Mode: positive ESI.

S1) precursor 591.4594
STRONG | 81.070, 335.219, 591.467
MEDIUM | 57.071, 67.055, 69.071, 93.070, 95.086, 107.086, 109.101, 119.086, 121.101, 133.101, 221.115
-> By mass alone: 119.086 C9H11+, 109.101 C8H13+, 107.086 C8H11+, 95.086 C7H11+, 93.070 C7H9+, 81.070 C6H9+, 69.071 C5H9+, 67.055 C5H7+, 57.071 C4H9+. It comes off at 522 s.

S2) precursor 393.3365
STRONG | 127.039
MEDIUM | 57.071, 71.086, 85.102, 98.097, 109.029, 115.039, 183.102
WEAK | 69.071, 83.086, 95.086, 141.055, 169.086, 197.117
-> By mass alone: 141.055 C7H9O3+, 127.039 C6H7O3+, 115.039 C5H7O3+, 109.029 C6H5O2+, 98.097 C6H12N+, 95.086 C7H11+, 85.102 C6H13+, 83.086 C6H11+, 71.086 C5H11+, 69.071 C5H9+, 57.071 C4H9+. It comes off at 523 s.

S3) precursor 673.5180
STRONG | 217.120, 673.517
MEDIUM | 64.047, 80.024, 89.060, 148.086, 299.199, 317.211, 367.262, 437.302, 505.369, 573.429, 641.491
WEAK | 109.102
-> By mass alone: 109.102 C8H13+, 89.060 C4H9O2+. Often a marker: 89.060 (polyethylene glycol unit); isomers are possible. It comes off at 523 s.

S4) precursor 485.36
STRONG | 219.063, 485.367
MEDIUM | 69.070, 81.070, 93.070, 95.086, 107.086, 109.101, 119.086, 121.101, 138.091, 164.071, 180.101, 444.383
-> By mass alone: 138.091 C8H12NO+, 119.086 C9H11+, 109.101 C8H13+, 107.086 C8H11+, 95.086 C7H11+, 93.070 C7H9+, 81.070 C6H9+, 69.070 C5H9+. It comes off at 523 s.

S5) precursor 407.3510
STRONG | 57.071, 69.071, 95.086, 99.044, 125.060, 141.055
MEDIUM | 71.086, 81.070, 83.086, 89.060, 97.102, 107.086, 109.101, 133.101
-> By mass alone: 141.055 C7H9O3+, 125.060 C7H9O2+, 109.101 C8H13+, 107.086 C8H11+, 99.044 C5H7O2+, 97.102 C7H13+, 95.086 C7H11+, 89.060 C4H9O2+, 83.086 C6H11+, 81.070 C6H9+, 71.086 C5H11+, 69.071 C5H9+, 57.071 C4H9+. Often a marker: 89.060 (polyethylene glycol unit); isomers are possible. It comes off at 524 s.

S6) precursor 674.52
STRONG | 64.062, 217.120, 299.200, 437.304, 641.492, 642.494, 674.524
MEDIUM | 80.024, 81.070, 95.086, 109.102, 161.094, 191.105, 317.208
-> By mass alone: 109.102 C8H13+, 95.086 C7H11+, 81.070 C6H9+. It comes off at 524 s.

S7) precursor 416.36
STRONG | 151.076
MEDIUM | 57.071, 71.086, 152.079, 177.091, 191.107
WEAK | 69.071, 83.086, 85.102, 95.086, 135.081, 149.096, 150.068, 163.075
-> By mass alone: 149.096 C10H13O+, 135.081 C9H11O+, 85.102 C6H13+, 71.086 C5H11+, 57.071 C4H9+. It comes off at 524 s.

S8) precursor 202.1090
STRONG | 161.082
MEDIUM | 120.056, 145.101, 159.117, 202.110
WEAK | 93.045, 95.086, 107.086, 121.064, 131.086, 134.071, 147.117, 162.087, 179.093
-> By mass alone: 161.082 C8H9N4+, 145.101 C11H13+, 120.056 C6H6N3+, 93.045 C5H5N2+. It comes off at 524 s.

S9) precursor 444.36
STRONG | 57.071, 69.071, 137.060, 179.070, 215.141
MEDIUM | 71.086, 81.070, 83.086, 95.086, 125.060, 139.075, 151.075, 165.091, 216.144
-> By mass alone: 125.060 C7H9O2+, 95.086 C7H11+, 83.086 C6H11+, 81.070 C6H9+, 71.086 C5H11+, 69.071 C5H9+, 57.071 C4H9+. It comes off at 525 s.

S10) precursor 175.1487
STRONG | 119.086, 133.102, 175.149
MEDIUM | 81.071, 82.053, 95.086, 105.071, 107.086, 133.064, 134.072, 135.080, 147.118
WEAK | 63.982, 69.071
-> By mass alone: 147.118 C11H15+, 119.086 C9H11+, 95.086 C7H11+. It comes off at 526 s.

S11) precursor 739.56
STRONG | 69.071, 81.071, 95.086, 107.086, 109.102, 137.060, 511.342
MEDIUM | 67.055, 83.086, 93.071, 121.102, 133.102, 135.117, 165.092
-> By mass alone: 165.092 C10H13O2+, 137.060 C8H9O2+, 109.102 C8H13+, 107.086 C8H11+. It comes off at 526 s.

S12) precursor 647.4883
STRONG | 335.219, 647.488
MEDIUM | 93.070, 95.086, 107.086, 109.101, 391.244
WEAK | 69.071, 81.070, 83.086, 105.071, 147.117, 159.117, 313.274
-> By mass alone: 159.117 C12H15+, 147.117 C11H15+, 109.101 C8H13+, 107.086 C8H11+, 105.071 C8H9+, 95.086 C7H11+, 93.070 C7H9+, 83.086 C6H11+, 81.070 C6H9+, 69.071 C5H9+. It comes off at 527 s.

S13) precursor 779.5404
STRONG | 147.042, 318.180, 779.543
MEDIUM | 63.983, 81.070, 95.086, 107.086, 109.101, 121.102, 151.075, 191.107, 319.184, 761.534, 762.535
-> By mass alone: 109.101 C8H13+, 107.086 C8H11+, 95.086 C7H11+, 81.070 C6H9+. It comes off at 527 s.

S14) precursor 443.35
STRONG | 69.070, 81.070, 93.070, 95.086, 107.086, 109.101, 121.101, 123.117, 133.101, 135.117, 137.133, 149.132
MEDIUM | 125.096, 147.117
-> By mass alone: 149.132 C11H17+, 147.117 C11H15+, 137.133 C10H17+, 125.096 C8H13O+, 123.117 C9H15+, 109.101 C8H13+, 107.086 C8H11+, 95.086 C7H11+, 93.070 C7H9+, 81.070 C6H9+, 69.070 C5H9+. It comes off at 528 s.

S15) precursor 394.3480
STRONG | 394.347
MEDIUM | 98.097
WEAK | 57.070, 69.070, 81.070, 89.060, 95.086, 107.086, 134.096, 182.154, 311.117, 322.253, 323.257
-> By mass alone: 134.096 C9H12N+, 98.097 C6H12N+, 95.086 C7H11+, 89.060 C4H9O2+, 81.070 C6H9+, 69.070 C5H9+, 57.070 C4H9+. It comes off at 528 s.

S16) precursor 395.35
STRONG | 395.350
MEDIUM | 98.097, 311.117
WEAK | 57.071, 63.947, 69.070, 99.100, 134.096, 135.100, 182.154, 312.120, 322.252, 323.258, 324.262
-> By mass alone: 134.096 C9H12N+, 98.097 C6H12N+. It comes off at 529 s.

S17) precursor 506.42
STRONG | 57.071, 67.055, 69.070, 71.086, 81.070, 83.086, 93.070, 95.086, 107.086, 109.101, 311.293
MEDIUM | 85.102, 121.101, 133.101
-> By mass alone: 109.101 C8H13+, 107.086 C8H11+, 95.086 C7H11+, 93.070 C7H9+, 85.102 C6H13+, 83.086 C6H11+, 81.070 C6H9+, 71.086 C5H11+, 69.070 C5H9+, 67.055 C5H7+, 57.071 C4H9+. It comes off at 529 s.

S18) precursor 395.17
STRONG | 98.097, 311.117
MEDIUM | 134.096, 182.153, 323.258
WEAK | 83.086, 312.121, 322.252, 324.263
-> By mass alone: 134.096 C9H12N+, 98.097 C6H12N+. It comes off at 530 s.

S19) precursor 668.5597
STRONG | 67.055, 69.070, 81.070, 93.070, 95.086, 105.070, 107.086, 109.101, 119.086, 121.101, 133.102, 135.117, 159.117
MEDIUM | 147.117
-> By mass alone: 159.117 C12H15+, 147.117 C11H15+, 119.086 C9H11+, 109.101 C8H13+, 107.086 C8H11+, 105.070 C8H9+, 95.086 C7H11+, 93.070 C7H9+, 81.070 C6H9+, 69.070 C5H9+, 67.055 C5H7+. It comes off at 530 s.

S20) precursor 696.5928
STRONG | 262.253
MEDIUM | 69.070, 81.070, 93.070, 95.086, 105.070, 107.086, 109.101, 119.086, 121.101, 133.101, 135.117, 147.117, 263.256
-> By mass alone: 147.117 C11H15+, 119.086 C9H11+, 109.101 C8H13+, 107.086 C8H11+, 105.070 C8H9+, 95.086 C7H11+, 93.070 C7H9+, 81.070 C6H9+, 69.070 C5H9+. It comes off at 532 s.

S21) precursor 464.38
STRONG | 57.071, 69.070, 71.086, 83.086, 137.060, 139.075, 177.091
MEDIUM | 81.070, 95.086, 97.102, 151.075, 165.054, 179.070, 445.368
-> Ion formula C29H51O4+; adduct and structure open. What was isolated is the M+1 isotope of that ion. It comes off at 532 s.

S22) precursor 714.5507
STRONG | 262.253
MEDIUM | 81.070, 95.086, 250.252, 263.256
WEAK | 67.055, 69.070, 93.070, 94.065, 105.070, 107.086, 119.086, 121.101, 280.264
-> By mass alone: 119.086 C9H11+, 107.086 C8H11+, 105.070 C8H9+, 95.086 C7H11+, 94.065 C6H8N+, 93.070 C7H9+, 81.070 C6H9+. It comes off at 533 s.

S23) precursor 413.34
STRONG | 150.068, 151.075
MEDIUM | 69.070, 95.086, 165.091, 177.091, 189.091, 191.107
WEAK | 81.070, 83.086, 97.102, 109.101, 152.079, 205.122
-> By mass alone: 109.101 C8H13+, 95.086 C7H11+, 83.086 C6H11+, 81.070 C6H9+, 69.070 C5H9+. It comes off at 534 s.

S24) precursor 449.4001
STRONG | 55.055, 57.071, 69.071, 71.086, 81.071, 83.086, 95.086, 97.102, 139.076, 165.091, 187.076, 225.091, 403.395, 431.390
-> By mass alone: 97.102 C7H13+, 95.086 C7H11+, 83.086 C6H11+, 81.071 C6H9+, 71.086 C5H11+, 69.071 C5H9+. It comes off at 534 s.

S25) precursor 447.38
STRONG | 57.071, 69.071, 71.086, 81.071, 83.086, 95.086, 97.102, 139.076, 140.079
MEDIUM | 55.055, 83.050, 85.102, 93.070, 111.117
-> By mass alone: 111.117 C8H15+, 97.102 C7H13+, 95.086 C7H11+, 93.070 C7H9+, 85.102 C6H13+, 83.086 C6H11+, 83.050 C5H7O+, 81.071 C6H9+, 71.086 C5H11+, 69.071 C5H9+, 55.055 C4H7+. It comes off at 535 s.

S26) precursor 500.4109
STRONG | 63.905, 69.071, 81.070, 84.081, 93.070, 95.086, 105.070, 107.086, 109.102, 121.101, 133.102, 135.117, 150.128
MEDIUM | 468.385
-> By mass alone: 150.128 C10H16N+, 109.102 C8H13+, 107.086 C8H11+, 105.070 C8H9+, 95.086 C7H11+, 93.070 C7H9+, 84.081 C5H10N+, 81.070 C6H9+, 69.071 C5H9+. Often a marker: 84.081 (lysine or pipecolate immonium); isomers are possible. It comes off at 535 s.

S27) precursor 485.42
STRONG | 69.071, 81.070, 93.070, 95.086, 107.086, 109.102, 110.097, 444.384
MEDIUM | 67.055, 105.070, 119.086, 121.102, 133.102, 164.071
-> By mass alone: 119.086 C9H11+, 110.097 C7H12N+, 109.102 C8H13+, 107.086 C8H11+, 105.070 C8H9+, 95.086 C7H11+, 93.070 C7H9+, 81.070 C6H9+, 69.071 C5H9+, 67.055 C5H7+. It comes off at 535 s.

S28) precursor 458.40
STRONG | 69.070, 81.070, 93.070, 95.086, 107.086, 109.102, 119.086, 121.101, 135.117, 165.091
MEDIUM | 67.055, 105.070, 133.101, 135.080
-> By mass alone: 135.080 C9H11O+, 119.086 C9H11+, 109.102 C8H13+, 107.086 C8H11+, 105.070 C8H9+, 95.086 C7H11+, 93.070 C7H9+, 81.070 C6H9+, 69.070 C5H9+, 67.055 C5H7+. It comes off at 536 s.

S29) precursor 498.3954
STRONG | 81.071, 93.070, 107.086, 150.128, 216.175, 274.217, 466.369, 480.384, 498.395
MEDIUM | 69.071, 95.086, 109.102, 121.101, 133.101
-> By mass alone: 150.128 C10H16N+, 109.102 C8H13+, 107.086 C8H11+, 95.086 C7H11+, 93.070 C7H9+, 81.071 C6H9+, 69.071 C5H9+. It comes off at 537 s.

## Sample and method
Organism or sample type: Euphorbiaceae
Acquired on: Q-Exactive Plus
Preparation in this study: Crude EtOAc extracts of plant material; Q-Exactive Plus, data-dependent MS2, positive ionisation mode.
Method: Q-Exactive Plus, ddMS2, positive mode
Extract: ethyl acetate
Setting: New Caledonia
Material: plant crude extract
Data set: New Caledonian Euphorbiaceae part1
